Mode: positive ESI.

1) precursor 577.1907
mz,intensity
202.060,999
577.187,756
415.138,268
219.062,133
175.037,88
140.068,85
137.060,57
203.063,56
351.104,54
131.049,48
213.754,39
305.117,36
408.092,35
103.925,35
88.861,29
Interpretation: Likely formula C26H34O13 ([M+Na]+, ion C26H34NaO13+). Another ion of the same compound would help confirm this. RT = 2.2 min.
Assigned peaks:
- 577.187 C26H34NaO13+ precursor
- 351.104 C15H20NaO8+
- 219.062 C10H12NaO4+
- 202.060 C10H11NaO3+•
- 175.037 C8H8NaO3+
- 131.049 C9H7O+

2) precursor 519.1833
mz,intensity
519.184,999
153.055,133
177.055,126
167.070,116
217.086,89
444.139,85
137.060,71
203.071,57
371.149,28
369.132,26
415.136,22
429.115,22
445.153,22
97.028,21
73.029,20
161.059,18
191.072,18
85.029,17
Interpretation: Tentative composition C26H31O11+. A better scan would help confirm this. RT = 2.2 min.
Assigned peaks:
- 519.184 C26H31O11+ precursor
- 444.139 C23H24O9+•
- 429.115 C22H21O9+ loss of C4H10O2
- 415.136 C22H23O8+ loss of C4H8O3
- 371.149 C21H23O6+ loss of C5H8O5
- 369.132 C21H21O6+ loss of C5H10O5
- 217.086 C13H13O3+
- 203.071 C12H11O3+
- 177.055 C10H9O3+
- 167.070 C9H11O3+
- 161.059 C10H9O2+
- 153.055 C8H9O3+
- 97.028 C5H5O2+
- 85.029 C4H5O2+
- 73.029 C3H5O2+

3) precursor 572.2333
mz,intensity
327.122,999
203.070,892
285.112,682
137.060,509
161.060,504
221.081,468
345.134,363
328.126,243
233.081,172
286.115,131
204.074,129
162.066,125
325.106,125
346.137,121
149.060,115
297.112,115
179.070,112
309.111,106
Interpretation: Likely formula C26H34O13 ([M+NH4]+, ion C26H38NO13+). RT = 2.2 min.
Assigned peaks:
- 345.134 C19H21O6+
- 309.111 C19H17O4+
- 297.112 C18H17O4+
- 285.112 C17H17O4+
- 233.081 C13H13O4+
- 221.081 C12H13O4+
- 203.070 C12H11O3+
- 179.070 C10H11O3+
- 161.060 C10H9O2+
- 149.060 C9H9O2+

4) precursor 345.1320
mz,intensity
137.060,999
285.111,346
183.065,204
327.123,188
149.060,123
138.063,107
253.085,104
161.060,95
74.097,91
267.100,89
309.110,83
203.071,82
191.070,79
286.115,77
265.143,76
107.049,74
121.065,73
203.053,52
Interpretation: Likely formula C19H20O6 ([M+H]+, ion C19H21O6+). RT = 2.2 min.
Ranked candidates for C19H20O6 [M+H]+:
- COc1cc(CC2COc3c(ccc(OC)c3OC)C2=O)ccc1O 0.06
- COc1cc(C2Oc3c(OC)cc(C(C)=O)cc3C2CO)ccc1O 0.05
- other 0.89
Assigned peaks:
- 327.123 C19H19O5+ loss of H2O
- 309.110 C19H17O4+ loss of 2 H2O
- 285.111 C17H17O4+ loss of C2H4O2
- 267.100 C17H15O3+ loss of C2H6O3
- 253.085 C16H13O3+ loss of C3H8O3
- 203.071 C12H11O3+ loss of C7H10O3
- 191.070 C11H11O3+ loss of C8H10O3
- 183.065 C9H11O4+ loss of C10H10O2
- 161.060 C10H9O2+ loss of C9H12O4
- 149.060 C9H9O2+ loss of C10H12O4
- 121.065 C8H9O+
- 107.049 C7H7O+

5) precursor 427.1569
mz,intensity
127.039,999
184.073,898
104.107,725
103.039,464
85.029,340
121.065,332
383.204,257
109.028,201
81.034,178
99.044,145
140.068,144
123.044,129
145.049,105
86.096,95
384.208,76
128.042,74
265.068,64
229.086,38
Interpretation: Fragments with one fitting formula: 104.107 C5H14NO+, 103.039 C4H7O3+, 86.096 C5H12N+, 85.029 C4H5O2+, 81.034 C5H5O+. No confident formula. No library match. RT = 2.2 min

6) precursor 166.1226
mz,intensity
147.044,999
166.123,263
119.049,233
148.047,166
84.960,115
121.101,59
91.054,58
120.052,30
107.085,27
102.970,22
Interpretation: Tentative composition C10H16NO+. Some main peaks are unassigned, so the spectrum may be mixed. RT = 2.2 min

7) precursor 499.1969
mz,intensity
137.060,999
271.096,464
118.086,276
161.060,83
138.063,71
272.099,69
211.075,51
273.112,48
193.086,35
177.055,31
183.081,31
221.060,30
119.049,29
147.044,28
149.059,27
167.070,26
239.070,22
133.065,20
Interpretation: Tentative composition C27H31O9+. Another ion of the same compound would help confirm this. RT = 2.2 min.
Assigned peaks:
- 273.112 C16H17O4+
- 271.096 C16H15O4+
- 211.075 C14H11O2+
- 161.060 C10H9O2+

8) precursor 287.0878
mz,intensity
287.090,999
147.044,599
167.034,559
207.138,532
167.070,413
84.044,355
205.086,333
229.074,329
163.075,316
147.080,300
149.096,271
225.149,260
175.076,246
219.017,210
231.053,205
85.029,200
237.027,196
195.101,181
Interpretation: Fragments with one fitting formula: 85.029 C4H5O2+, 84.044 C4H6NO+. No confident formula. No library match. RT = 2.2 min

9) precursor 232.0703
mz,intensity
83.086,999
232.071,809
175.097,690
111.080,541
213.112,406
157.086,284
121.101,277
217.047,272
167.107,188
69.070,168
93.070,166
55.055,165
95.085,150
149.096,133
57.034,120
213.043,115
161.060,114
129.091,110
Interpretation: Fragments with one fitting formula: 93.070 C7H9+, 69.070 C5H9+, 57.034 C3H5O+, 55.055 C4H7+. No confident formula. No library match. RT = 2.2 min

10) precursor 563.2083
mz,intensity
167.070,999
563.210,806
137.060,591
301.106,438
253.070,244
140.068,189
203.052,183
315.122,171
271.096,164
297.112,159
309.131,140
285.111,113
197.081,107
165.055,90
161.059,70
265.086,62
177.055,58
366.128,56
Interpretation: Tentative composition C26H36NaO12+. RT = 2.2 min.
Assigned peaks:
- 563.210 C26H36NaO12+ precursor
- 315.122 C18H19O5+
- 309.131 C14H22NaO6+
- 297.112 C18H17O4+
- 271.096 C16H15O4+
- 265.086 C17H13O3+
- 253.070 C12H13O6+
- 203.052 C6H12NaO6+
- 197.081 C10H13O4+
- 177.055 C10H9O3+
- 167.070 C9H11O3+
- 165.055 C9H9O3+
- 161.059 C10H9O2+

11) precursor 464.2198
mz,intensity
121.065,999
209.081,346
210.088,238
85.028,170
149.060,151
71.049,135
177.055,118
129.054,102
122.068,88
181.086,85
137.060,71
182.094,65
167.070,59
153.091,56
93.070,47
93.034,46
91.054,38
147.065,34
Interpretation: Fragments with one fitting formula: 85.028 C4H5O2+, 71.049 C4H7O+. No confident formula. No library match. RT = 2.2 min

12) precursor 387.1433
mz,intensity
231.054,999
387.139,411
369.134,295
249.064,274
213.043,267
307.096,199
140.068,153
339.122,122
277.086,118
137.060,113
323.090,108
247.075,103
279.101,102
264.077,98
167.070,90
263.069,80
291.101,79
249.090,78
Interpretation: Tentative composition C21H23O7+. Some main peaks are unassigned, so the spectrum may be mixed. RT = 2.2 min

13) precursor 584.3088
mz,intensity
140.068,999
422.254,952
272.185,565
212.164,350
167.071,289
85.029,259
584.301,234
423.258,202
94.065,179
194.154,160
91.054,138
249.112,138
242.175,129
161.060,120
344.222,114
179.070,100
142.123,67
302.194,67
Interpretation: Mass differences fit C6H10O5 to 422.254. Fragments with one fitting formula: 94.065 C6H8N+, 91.054 C7H7+, 85.029 C4H5O2+. No confident formula. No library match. RT = 2.3 min

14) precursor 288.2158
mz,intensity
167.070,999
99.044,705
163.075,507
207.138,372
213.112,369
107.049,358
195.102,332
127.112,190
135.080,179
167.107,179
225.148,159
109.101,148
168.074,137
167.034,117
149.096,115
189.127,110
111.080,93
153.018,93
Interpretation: Fragments with one fitting formula: 109.101 C8H13+. No confident formula. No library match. RT = 2.3 min

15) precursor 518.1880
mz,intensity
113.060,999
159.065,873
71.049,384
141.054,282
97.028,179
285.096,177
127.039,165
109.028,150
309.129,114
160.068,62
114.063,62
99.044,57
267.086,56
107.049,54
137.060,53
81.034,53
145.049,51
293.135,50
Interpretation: Tentative composition C22H32NO13+. A better scan would help confirm this. RT = 2.3 min.
Assigned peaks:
- 285.096 C13H17O7+
- 267.086 C13H15O6+
- 159.065 C7H11O4+
- 145.049 C6H9O4+
- 141.054 C7H9O3+
- 127.039 C6H7O3+
- 113.060 C6H9O2+
- 109.028 C6H5O2+
- 107.049 C7H7O+
- 99.044 C5H7O2+
- 97.028 C5H5O2+
- 81.034 C5H5O+
- 71.049 C4H7O+

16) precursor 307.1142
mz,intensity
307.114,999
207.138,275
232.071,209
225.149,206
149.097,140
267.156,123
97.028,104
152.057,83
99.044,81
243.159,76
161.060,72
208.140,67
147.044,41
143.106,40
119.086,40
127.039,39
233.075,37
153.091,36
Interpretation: Tentative composition C14H20NaO6+. A better scan would help confirm this. RT = 2.3 min.
Assigned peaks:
- 307.114 C14H20NaO6+ precursor
- 232.071 C11H13NaO4+•
- 161.060 C10H9O2+ loss of C4H11NaO4
- 153.091 C9H13O2+ loss of C5H7NaO4
- 149.097 C10H13O+ loss of C4H7NaO5
- 147.044 C9H7O2+ loss of C5H13NaO4
- 143.106 C8H15O2+ loss of C6H5NaO4
- 127.039 C6H7O3+ loss of C8H13NaO3
- 119.086 C9H11+ loss of C5H9NaO6
- 99.044 C5H7O2+
- 97.028 C5H5O2+

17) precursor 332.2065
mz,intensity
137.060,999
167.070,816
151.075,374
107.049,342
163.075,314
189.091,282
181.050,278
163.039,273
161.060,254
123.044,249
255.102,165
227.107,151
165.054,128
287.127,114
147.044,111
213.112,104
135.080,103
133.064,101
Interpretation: Candidate ion formulas, none certain: C16H30NO6+ 0.44. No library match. RT = 2.3 min

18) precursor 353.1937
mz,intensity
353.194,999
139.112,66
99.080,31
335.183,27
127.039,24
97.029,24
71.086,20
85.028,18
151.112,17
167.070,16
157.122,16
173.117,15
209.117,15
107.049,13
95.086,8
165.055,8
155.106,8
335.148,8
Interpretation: Tentative composition C17H30NaO6+. The call may need more than this one scan. RT = 2.3 min.
Assigned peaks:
- 353.194 C17H30NaO6+ precursor
- 335.183 C17H28NaO5+ loss of H2O
- 209.117 C12H17O3+ loss of C5H13NaO3
- 173.117 C9H17O3+ loss of C8H13NaO3
- 167.070 C9H11O3+ loss of C8H19NaO3
- 165.055 C9H9O3+ loss of C8H21NaO3
- 157.122 C9H17O2+ loss of C8H13NaO4
- 155.106 C9H15O2+ loss of C8H15NaO4
- 151.112 C10H15O+
- 139.112 C9H15O+
- 127.039 C6H7O3+
- 107.049 C7H7O+
- 99.080 C6H11O+
- 97.029 C5H5O2+
- 95.086 C7H11+
- 85.028 C4H5O2+
- 71.086 C5H11+

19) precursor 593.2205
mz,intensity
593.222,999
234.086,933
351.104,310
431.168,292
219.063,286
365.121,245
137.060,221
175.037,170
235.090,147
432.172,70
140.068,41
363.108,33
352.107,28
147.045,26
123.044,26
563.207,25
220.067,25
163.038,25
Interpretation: [M+Na]+ of C27H38O13; a weak lead is COc1cc(C(O)C(CO)Oc2c(OC)cc(CCCO)cc2OC)ccc1OC1OC(CO)C(O)C(O)C1O or something close to it. Likely class: Lignan glycosides. RT = 2.3 min.
Ranked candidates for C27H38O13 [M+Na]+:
- COc1cc(C(O)C(CO)Oc2c(OC)cc(CCCO)cc2OC)ccc1OC1OC(CO)C(O)C(O)C1O 0.22
- other 0.78
Assigned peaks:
- 593.222 C27H38NaO13+ precursor
- 431.168 C21H28NaO8+ loss of C6H10O5
- 365.121 C16H22NaO8+
- 351.104 C15H20NaO8+
- 234.086 C11H15NaO4+•
- 219.063 C10H12NaO4+
- 175.037 C8H8NaO3+

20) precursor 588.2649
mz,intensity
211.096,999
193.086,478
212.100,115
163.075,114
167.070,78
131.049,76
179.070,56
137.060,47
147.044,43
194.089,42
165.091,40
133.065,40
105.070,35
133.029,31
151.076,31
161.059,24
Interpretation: [M+NH4]+ of C27H38O13; a weak lead is COc1cc(C(O)C(CO)Oc2c(OC)cc(CCCO)cc2OC)ccc1OC1OC(CO)C(O)C(O)C1O or something close to it. Likely class: Lignan glycosides. RT = 2.3 min.
Assigned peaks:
- 211.096 C11H15O4+
- 193.086 C11H13O3+
- 179.070 C10H11O3+
- 167.070 C9H11O3+
- 165.091 C10H13O2+
- 163.075 C10H11O2+
- 147.044 C9H7O2+
- 131.049 C9H7O+

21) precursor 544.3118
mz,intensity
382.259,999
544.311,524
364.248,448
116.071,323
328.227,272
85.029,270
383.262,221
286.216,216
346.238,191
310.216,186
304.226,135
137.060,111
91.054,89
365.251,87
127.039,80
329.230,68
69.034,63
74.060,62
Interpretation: Likely formula C27H45NO10 ([M+H]+, ion C27H46NO10+). RT = 2.3 min.
Assigned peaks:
- 544.311 C27H46NO10+ precursor
- 382.259 C21H36NO5+ loss of C6H10O5
- 364.248 C21H34NO4+ loss of C6H12O6
- 346.238 C21H32NO3+ loss of C6H14O7
- 310.216 C18H30O4+•
- 304.226 C19H30NO2+
- 286.216 C19H28NO+
- 127.039 C6H7O3+
- 116.071 C5H10NO2+
- 91.054 C7H7+
- 85.029 C4H5O2+
- 74.060 C3H8NO+
- 69.034 C4H5O+

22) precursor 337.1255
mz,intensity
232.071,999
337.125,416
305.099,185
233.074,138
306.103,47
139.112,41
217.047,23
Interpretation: Likely formula C15H22O7 ([M+Na]+, ion C15H22NaO7+). RT = 2.3 min.
Ranked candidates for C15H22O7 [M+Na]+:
- COc1cc(C=CCO)cc(OC)c1OC(CO)C(O)CO (in silico) 0.18
- other 0.82
Assigned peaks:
- 337.125 C15H22NaO7+ precursor
- 305.099 C14H18NaO6+ loss of CH4O
- 232.071 C11H13NaO4+•
- 139.112 C9H15O+ loss of C6H7NaO6

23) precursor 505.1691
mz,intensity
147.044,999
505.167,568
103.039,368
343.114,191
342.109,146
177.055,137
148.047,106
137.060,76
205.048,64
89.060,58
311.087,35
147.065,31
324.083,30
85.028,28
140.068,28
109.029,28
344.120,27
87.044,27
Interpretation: Fragments with one fitting formula: 103.039 C4H7O3+, 89.060 C4H9O2+. No confident formula. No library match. RT = 2.3 min

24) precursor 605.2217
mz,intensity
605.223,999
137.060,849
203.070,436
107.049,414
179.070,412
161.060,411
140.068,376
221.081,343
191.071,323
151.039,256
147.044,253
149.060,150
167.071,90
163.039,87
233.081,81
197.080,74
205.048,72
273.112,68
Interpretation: Tentative composition C30H37O13+. RT = 2.3 min.
Assigned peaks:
- 605.223 C30H37O13+ precursor
- 273.112 C16H17O4+
- 233.081 C13H13O4+
- 221.081 C12H13O4+
- 203.070 C12H11O3+
- 197.080 C10H13O4+
- 191.071 C11H11O3+
- 179.070 C10H11O3+
- 167.071 C9H11O3+
- 163.039 C9H7O3+
- 161.060 C10H9O2+
- 151.039 C8H7O3+
- 149.060 C9H9O2+
- 147.044 C9H7O2+
- 107.049 C7H7O+

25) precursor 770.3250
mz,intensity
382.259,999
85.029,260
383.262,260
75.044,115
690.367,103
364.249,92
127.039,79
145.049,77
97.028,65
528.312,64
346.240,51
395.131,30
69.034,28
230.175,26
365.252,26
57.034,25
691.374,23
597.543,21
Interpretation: Mass differences fit SO3 to 690.367. Fragments with one fitting formula: 85.029 C4H5O2+, 75.044 C3H7O2+. No confident formula. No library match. RT = 2.4 min

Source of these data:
Organism or sample type: Mus musculus
MS platform: Q Exactive
Preparation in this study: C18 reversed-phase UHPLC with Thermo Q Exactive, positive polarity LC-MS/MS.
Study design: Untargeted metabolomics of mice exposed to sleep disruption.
Treatment: sleep disruption (group not specified)
Strain: C57BL/6N
Method: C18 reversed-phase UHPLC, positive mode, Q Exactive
Data set: ONR MouseStudy
